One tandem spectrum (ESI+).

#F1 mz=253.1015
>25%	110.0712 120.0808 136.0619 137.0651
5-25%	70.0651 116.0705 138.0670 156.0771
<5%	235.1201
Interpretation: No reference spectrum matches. No confident formula. Small ions: 120.0808 C8H10N+, 116.0705 C5H10NO2+, 70.0651 C4H8N+. Possible markers: 120.0808 (phenylalanine immonium). Elutes at 95 s.

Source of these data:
Organism or sample type: Burkholderia
Instrument: Orbitrap ID-X
Study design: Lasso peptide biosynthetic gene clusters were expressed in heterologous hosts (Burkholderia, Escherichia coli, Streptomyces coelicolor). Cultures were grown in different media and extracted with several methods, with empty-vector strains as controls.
Medium: M20
Method: Orbitrap ID-X LC-MS/MS
Extract: butanol
Title: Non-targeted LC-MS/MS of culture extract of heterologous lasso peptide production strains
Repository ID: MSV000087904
